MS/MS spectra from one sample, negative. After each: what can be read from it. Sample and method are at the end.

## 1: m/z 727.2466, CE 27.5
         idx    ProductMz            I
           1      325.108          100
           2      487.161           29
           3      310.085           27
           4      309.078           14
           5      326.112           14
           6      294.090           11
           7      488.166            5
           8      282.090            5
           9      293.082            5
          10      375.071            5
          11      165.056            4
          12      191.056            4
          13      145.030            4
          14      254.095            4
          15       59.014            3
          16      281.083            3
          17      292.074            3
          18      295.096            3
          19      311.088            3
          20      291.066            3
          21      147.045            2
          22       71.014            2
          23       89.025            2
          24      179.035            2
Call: C33H43O18-; most likely C32H42O16 as [M+HCOO]-. No structure assigned. Confidence 0.73.
Possible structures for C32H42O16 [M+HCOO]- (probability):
- COc1cc(C2Oc3c(OC)cc(C=CCOC4OC(CO)C(O)C(O)C4O)cc3C2CO)ccc1OC1OC(CO)C(O)C(O)C1O, p=0.07
- COc1ccc(C2Oc3c(OC)cc(C=CCOC4OC(CO)C(O)C(O)C4O)cc3C2CO)cc1OC1OC(CO)C(O)C(O)C1O, p=0.04
- something else, p=0.89
Assigned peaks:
- 165.056 C9H9O3-
- 293.082 C18H13O4-
- 294.090 C18H14O4-•
- 309.078 C18H13O5-
- 310.085 C18H14O5-•
- 325.108 C19H17O5-
- 487.161 C25H27O10-

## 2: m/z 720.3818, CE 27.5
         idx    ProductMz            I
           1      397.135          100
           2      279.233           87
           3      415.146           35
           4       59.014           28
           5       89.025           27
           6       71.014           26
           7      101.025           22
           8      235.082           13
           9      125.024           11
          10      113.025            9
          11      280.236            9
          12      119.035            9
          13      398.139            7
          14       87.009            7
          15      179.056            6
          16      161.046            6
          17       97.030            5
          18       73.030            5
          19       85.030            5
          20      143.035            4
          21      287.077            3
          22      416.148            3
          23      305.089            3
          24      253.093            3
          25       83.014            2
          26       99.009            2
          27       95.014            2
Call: Small ions: 125.024 C6H5O3-, 119.035 C4H7O4-, 113.025 C5H5O3-, 101.025 C4H5O3-, 97.030 C5H5O2-, 89.025 C3H5O3-, 87.009 C3H3O3-, 71.014 C3H3O2-, 59.014 C2H3O2-. No formula scored well. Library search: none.

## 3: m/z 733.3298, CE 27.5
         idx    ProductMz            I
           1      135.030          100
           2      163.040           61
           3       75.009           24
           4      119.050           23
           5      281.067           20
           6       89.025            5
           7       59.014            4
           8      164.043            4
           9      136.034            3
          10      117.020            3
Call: Small ions: 89.025 C3H5O3-, 75.009 C2H3O3-. No formula scored well. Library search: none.

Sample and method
Organism listed for the study: Platycodon grandiflorus
MS platform: Q Exactive
Study: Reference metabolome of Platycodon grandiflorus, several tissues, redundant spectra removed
